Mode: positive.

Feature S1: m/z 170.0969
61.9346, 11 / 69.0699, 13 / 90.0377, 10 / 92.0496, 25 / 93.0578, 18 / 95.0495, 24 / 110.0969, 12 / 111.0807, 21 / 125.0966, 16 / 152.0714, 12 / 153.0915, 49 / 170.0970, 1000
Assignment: The ion is C12H12N+. Retention time: 3.6 min. CE 30.

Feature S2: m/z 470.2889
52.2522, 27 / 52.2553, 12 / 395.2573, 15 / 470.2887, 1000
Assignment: Ion formula probably C26H41NNaO5+. This scan alone may not settle the call. Retention time: 3.8 min. CE 30.

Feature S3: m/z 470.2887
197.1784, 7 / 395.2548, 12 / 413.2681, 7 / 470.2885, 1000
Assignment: Ion formula probably C26H41NNaO5+. This scan alone may not settle the call. Estimated probability 0.86. Retention time: 3.9 min. CE 30.
Ranked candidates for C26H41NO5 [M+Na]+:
  CC(CCC(=O)NCC(=O)O)C1CCC2C3C(O)CC4CC(=O)CCC4(C)C3CCC12C (in silico) 0.08
  7-oxo-glycolithocholate, CC(CCC(=O)NCC(=O)O)C1CCC2C3C(=O)CC4CC(O)CCC4(C)C3CCC12C 0.05
  CC(CCC(=O)NCC(=O)O)C1CCC2C3CCC4CC(O)CCC4(C)C3CC(=O)C12C (in silico) 0.03
  none of these 0.84
Peak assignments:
  413.2681: C24H38NaO4+
  470.2885: C26H41NNaO5+ precursor

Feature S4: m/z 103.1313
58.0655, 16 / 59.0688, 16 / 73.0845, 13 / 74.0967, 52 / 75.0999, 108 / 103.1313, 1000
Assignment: The ion is C6H16N+. The selected precursor is its M+1 isotope peak. Retention time: 3.9 min. CE 30.

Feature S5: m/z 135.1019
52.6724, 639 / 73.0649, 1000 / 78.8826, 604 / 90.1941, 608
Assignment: The ion is C6H15O3+. This scan alone may not settle the call. Some main peaks are unassigned, so the spectrum may be mixed. Retention time: 3.5 min. CE 30.

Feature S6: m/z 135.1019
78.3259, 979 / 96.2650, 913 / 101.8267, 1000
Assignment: Ion formula probably C6H15O3+. This scan alone may not settle the call. Some main peaks are unassigned, so the spectrum may be mixed. Retention time: 3.6 min. CE 30.

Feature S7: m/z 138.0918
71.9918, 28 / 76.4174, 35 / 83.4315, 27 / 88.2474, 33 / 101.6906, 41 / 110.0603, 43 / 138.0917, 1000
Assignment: The ion is C8H12NO+. This scan alone may not settle the call. Retention time: 3.6 min. CE 30.

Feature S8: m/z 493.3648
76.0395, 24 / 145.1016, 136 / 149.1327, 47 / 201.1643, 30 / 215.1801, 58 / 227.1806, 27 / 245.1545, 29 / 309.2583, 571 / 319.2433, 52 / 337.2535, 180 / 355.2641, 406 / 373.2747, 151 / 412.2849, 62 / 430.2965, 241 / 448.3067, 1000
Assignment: Likely formula C28H45NO5 ([M+NH4]+, ion C28H49N2O5+). Estimated probability 0.81. Retention time: 4.0 min. CE 30.
Peak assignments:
  145.1016: C11H13+
  149.1327: C11H17+
  215.1801: C16H23+
  373.2747: C24H37O3+
  412.2849: C26H38NO3+
  430.2965: C26H40NO4+
  448.3067: C26H42NO5+

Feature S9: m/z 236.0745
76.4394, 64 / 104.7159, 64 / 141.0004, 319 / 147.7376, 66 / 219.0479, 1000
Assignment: C12H10O2S, seen as [M+NH4]+; assigned to Diphenylsulfone, O=S(=O)(c1ccccc1)c1ccccc1. Likely class: Benzene and substituted derivatives. Estimated probability 0.95. Retention time: 3.8 min. CE 30.
Ranked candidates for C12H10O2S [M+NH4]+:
  Diphenylsulfone, O=S(=O)(c1ccccc1)c1ccccc1 0.95
  none of these 0.05
Peak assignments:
  141.0004: C6H5O2S+ from *S(=O)(=O)c1ccccc1
  219.0479: C12H11O2S+

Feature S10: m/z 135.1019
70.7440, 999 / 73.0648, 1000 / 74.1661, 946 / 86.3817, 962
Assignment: The ion is C6H15O3+. This scan alone may not settle the call. Some main peaks are unassigned, so the spectrum may be mixed. Retention time: 4.1 min. CE 30.

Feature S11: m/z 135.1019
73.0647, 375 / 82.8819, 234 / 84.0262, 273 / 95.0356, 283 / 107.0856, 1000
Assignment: Likely formula C6H14O3 ([M+H]+, ion C6H15O3+). Some main peaks are unassigned, so the spectrum may be mixed. Retention time: 3.8 min. CE 30.

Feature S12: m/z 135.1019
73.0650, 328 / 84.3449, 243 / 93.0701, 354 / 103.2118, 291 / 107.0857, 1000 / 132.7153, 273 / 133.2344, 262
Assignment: The ion is C6H15O3+. This scan alone may not settle the call. Some main peaks are unassigned, so the spectrum may be mixed. Retention time: 3.9 min. CE 30.

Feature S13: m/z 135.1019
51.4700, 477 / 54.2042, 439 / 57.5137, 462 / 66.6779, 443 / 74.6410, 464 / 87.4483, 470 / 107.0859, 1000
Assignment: The ion is C6H15O3+. This scan alone may not settle the call. Some main peaks are unassigned, so the spectrum may be mixed. Retention time: 4.0 min. CE 30.

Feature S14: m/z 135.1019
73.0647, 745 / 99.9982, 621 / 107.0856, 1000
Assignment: Likely formula C6H14O3 ([M+H]+, ion C6H15O3+). Some main peaks are unassigned, so the spectrum may be mixed. Retention time: 3.7 min. CE 30.

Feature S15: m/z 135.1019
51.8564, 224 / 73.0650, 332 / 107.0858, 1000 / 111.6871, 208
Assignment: The ion is C6H15O3+. This scan alone may not settle the call. Some main peaks are unassigned, so the spectrum may be mixed. Retention time: 4.0 min. CE 30.

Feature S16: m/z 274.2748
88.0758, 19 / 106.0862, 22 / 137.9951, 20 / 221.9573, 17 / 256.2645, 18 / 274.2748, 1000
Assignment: Likely Lauryldiethanolamine, CCCCCCCCCCCCN(CCO)CCO or a close isomer (C16H35NO2, [M+H]+). Estimated probability 0.84. Retention time: 3.6 min. CE 30.
Ranked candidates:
  Lauryldiethanolamine, CCCCCCCCCCCCN(CCO)CCO as [M+H]+ 0.48
  Palmitic acid, CCCCCCCCCCCCCCCC(=O)O as [M+NH4]+ 0.13
  none of these 0.39
Peak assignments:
  88.0758: C4H10NO+
  106.0862: C4H12NO2+
  256.2645: C16H34NO+
  274.2748: C16H36NO2+ precursor

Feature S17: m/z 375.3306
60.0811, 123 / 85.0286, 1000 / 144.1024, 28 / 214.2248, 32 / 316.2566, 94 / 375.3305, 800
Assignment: Low-mass fragments fit 85.0286 C4H5O2+, 60.0811 C3H10N+. Possible markers: 85.0286 (the acylcarnitine marker). Formula: undetermined. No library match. Retention time: 3.7 min. CE 30.

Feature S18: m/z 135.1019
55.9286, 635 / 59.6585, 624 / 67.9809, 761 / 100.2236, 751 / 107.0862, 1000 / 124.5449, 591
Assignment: Ion formula probably C6H15O3+. Some main peaks are unassigned, so the spectrum may be mixed. Retention time: 3.8 min. CE 30.

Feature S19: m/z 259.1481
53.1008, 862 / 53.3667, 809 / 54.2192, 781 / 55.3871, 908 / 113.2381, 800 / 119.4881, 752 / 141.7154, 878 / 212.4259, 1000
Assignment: Ion formula probably C12H23N2O2S+. Another ion of the same compound would help confirm this. Some main peaks are unassigned, so the spectrum may be mixed. Retention time: 3.9 min. CE 30.

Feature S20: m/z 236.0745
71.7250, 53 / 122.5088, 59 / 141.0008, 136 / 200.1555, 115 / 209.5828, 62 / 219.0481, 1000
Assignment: Ion formula probably C12H14NO2S+. Estimated probability 0.81. Retention time: 3.5 min. CE 30.
Peak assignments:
  141.0008: C6H5O2S+
  219.0481: C12H11O2S+

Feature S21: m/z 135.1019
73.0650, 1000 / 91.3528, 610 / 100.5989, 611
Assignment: The ion is C6H15O3+. This scan alone may not settle the call. Some main peaks are unassigned, so the spectrum may be mixed. Retention time: 3.7 min. CE 30.

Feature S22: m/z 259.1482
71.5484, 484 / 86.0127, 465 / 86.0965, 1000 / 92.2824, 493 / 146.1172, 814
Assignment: Ion formula probably C12H23N2O2S+. Another ion of the same compound would help confirm this. Estimated probability 0.90. Retention time: 3.7 min. CE 30.
Peak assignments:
  86.0965: C5H12N+
  146.1172: C7H16NO2+

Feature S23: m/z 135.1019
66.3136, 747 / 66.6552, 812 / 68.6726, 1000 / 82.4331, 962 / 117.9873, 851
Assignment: The ion is C6H15O3+. This scan alone may not settle the call. Some main peaks are unassigned, so the spectrum may be mixed. Retention time: 3.6 min. CE 30.

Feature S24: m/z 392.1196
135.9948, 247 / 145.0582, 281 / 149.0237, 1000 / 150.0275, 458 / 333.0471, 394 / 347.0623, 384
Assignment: Ion formula probably C15H22NO11+. This scan alone may not settle the call. Estimated probability 0.72. Retention time: 3.6 min. CE 30.
Peak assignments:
  149.0237: C8H5O3+
  333.0471: C12H13O11+
  347.0623: C13H15O11+

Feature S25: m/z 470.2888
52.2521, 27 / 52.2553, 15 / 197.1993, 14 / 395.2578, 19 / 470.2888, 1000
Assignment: Ion formula probably C26H41NNaO5+. This scan alone may not settle the call. Retention time: 4.0 min. CE 30.

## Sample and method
Source: Homo sapiens
MS platform: Thermo Q Exactive Plus Orbitrap
Sample: material: jejunum lumen supernatant; method: HILIC, positive mode; time: time point 6; factor: Time point 6
Title: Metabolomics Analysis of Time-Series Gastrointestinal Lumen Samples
